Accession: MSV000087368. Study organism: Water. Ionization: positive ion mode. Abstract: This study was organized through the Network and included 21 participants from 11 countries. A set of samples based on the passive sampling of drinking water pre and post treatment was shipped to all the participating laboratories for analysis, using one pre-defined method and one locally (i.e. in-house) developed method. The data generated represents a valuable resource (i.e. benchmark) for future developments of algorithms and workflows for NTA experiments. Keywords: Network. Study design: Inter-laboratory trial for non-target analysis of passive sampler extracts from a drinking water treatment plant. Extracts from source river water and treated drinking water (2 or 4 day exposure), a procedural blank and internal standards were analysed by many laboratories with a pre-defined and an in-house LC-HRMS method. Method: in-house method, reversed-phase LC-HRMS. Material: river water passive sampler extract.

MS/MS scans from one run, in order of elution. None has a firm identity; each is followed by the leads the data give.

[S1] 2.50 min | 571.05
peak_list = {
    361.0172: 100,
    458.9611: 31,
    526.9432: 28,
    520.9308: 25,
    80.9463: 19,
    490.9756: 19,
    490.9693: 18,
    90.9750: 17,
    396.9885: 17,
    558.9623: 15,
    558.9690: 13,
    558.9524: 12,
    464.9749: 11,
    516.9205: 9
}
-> Reads as inorganic or metal-containing ion. Confidence 0.80.

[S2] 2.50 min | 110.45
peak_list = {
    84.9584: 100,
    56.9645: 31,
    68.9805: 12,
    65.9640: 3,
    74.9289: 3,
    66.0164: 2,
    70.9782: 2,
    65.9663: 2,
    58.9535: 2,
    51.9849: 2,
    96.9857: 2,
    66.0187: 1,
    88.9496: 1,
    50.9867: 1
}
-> Reads as inorganic or metal-containing ion. Confidence 0.80.

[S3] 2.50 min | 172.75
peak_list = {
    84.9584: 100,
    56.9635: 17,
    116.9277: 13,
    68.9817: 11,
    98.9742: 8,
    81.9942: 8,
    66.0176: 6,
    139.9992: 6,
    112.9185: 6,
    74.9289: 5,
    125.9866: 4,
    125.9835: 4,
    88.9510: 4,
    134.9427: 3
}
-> Reads as inorganic or metal-containing ion. Confidence 0.80.

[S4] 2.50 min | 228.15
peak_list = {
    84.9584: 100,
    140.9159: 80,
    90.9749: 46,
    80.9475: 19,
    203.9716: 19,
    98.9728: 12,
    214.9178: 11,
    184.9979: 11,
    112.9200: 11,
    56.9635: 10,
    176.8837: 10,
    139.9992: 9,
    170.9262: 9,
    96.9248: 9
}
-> Reads as inorganic or metal-containing ion. Confidence 0.80.

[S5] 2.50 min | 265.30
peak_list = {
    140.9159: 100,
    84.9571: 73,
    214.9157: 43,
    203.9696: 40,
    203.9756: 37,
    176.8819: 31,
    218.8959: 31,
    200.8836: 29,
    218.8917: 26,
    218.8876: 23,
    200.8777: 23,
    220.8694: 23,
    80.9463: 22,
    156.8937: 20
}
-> Reads as inorganic or metal-containing ion. This scan alone may not settle the call. Confidence 0.78.

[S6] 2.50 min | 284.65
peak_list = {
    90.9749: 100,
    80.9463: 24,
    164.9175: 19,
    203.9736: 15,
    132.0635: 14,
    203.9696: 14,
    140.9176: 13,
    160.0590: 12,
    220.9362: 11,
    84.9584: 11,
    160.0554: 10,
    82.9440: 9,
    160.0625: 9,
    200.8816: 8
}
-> Reads as inorganic or metal-containing ion. Confidence 0.80.

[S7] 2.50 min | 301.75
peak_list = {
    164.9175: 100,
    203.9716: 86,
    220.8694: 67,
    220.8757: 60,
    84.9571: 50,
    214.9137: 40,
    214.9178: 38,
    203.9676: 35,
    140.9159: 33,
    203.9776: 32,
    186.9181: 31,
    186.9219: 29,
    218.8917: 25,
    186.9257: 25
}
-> Reads as inorganic or metal-containing ion. Confidence 0.80.

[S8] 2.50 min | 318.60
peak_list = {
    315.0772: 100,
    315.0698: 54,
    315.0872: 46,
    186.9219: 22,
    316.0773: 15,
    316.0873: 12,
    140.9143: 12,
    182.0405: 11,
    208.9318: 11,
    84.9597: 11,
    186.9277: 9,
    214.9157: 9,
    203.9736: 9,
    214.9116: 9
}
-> Reads as inorganic or metal-containing ion. Confidence 0.65.

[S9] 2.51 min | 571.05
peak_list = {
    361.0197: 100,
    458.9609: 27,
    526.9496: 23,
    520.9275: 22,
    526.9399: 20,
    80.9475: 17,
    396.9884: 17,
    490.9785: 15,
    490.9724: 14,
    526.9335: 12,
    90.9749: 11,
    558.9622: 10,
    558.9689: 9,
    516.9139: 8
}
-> Reads as inorganic or metal-containing ion. Confidence 0.80.

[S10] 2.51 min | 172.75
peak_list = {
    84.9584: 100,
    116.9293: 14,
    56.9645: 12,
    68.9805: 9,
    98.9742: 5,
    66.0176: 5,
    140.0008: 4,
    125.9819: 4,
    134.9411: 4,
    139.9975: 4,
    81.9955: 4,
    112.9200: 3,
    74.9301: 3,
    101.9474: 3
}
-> Reads as inorganic or metal-containing ion. Confidence 0.80.

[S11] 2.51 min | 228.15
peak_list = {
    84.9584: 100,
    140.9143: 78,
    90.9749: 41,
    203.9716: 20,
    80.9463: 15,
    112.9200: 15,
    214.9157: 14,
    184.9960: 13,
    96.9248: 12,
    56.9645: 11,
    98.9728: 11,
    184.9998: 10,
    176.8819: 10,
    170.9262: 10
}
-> Reads as inorganic or metal-containing ion. Confidence 0.80.

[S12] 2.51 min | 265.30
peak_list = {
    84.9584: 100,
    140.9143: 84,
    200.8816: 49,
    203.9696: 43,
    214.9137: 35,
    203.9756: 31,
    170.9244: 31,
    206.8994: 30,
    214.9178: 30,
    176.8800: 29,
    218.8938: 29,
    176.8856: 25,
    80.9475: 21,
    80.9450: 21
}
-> Reads as inorganic or metal-containing ion. Confidence 0.80.

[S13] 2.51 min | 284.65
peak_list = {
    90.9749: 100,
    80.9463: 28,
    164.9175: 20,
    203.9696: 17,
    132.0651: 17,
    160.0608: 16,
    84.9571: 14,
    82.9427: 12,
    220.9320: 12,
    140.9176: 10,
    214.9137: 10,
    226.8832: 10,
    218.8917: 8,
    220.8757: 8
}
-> Reads as inorganic or metal-containing ion. Confidence 0.80.

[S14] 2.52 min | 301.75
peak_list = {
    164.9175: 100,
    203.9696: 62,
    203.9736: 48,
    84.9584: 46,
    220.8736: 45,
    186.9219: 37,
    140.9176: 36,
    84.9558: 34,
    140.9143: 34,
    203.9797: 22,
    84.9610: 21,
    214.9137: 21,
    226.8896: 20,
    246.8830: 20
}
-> Reads as inorganic or metal-containing ion. Confidence 0.80.

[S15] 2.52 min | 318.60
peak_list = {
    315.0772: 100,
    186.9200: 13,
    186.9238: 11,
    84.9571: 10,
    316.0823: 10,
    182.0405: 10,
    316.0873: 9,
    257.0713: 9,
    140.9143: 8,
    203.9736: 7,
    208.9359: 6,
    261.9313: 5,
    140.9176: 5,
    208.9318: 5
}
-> Reads as inorganic or metal-containing ion. Confidence 0.65.

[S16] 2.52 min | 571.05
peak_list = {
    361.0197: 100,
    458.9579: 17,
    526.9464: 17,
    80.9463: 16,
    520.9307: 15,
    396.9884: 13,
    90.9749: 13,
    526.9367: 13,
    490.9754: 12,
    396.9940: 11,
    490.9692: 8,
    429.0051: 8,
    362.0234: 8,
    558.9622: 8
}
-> Reads as inorganic or metal-containing ion. Confidence 0.80.

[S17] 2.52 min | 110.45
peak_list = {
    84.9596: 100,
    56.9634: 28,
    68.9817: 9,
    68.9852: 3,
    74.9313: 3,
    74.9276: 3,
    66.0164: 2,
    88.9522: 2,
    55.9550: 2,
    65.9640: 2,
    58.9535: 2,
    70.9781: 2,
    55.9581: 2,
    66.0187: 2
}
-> Reads as inorganic or metal-containing ion. Confidence 0.80.

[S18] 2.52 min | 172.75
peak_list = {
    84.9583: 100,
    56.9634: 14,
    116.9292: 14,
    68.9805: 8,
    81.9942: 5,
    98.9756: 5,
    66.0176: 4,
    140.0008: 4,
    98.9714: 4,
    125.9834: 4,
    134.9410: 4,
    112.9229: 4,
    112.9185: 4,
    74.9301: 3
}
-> Reads as inorganic or metal-containing ion. Confidence 0.80.

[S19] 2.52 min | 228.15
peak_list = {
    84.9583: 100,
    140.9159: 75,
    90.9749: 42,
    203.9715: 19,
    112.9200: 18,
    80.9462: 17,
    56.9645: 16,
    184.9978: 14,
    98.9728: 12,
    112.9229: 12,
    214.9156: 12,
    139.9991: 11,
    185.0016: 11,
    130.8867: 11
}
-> Reads as inorganic or metal-containing ion. Confidence 0.80.

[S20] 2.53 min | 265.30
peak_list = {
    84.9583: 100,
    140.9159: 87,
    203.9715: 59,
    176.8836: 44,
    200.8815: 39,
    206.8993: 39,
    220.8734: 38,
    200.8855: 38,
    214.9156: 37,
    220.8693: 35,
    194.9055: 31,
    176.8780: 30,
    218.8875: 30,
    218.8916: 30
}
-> Reads as inorganic or metal-containing ion. Confidence 0.80.

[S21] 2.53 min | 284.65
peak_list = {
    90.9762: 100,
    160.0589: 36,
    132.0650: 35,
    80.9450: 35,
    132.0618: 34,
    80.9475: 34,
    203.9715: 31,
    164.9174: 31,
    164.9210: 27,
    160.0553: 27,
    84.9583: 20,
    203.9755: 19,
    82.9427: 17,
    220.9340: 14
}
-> Reads as inorganic or metal-containing ion. Confidence 0.80.

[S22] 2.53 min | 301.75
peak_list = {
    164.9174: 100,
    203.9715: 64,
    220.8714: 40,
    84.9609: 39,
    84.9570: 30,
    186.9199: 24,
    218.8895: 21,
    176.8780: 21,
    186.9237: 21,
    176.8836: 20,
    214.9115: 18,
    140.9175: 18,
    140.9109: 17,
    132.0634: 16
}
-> Reads as inorganic or metal-containing ion. Confidence 0.65.

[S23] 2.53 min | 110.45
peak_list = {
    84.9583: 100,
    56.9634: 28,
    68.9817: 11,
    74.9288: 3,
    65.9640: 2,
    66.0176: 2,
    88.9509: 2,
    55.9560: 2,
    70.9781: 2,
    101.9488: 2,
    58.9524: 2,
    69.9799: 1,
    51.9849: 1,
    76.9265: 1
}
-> Reads as inorganic or metal-containing ion. Confidence 0.80.

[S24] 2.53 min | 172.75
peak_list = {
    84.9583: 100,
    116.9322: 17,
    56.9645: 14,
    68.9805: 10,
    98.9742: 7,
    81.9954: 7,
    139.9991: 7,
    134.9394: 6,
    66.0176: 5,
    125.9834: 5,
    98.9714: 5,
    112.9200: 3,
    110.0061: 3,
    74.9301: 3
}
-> Reads as inorganic or metal-containing ion. Confidence 0.80.

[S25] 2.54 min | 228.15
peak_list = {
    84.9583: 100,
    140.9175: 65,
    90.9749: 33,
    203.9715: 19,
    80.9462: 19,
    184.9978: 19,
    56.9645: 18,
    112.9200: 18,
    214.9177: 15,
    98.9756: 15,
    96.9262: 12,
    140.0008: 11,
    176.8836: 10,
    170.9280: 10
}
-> Reads as inorganic or metal-containing ion. Confidence 0.80.

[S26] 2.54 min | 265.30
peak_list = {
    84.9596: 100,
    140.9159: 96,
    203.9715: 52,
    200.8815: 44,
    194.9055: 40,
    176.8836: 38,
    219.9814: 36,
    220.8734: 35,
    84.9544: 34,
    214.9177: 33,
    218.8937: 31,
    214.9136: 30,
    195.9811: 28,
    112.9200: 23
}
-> Reads as inorganic or metal-containing ion. This scan alone may not settle the call. Confidence 0.78.

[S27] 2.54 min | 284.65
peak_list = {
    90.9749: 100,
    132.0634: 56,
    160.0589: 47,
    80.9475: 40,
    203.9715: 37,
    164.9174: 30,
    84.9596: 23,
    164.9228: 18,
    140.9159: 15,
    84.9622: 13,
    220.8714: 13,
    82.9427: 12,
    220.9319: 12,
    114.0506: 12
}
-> Reads as inorganic or metal-containing ion. Confidence 0.80.

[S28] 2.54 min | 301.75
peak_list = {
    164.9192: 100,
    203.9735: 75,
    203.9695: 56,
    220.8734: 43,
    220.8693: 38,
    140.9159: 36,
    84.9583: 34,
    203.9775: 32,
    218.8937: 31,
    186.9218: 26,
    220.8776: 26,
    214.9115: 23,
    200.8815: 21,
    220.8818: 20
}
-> Reads as inorganic or metal-containing ion. Confidence 0.65.

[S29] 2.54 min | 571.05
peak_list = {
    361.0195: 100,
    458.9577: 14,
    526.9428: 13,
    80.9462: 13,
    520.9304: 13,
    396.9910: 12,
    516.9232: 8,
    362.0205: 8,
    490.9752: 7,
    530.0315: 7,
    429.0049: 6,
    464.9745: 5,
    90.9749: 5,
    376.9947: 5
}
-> Reads as inorganic or metal-containing ion. Confidence 0.65.
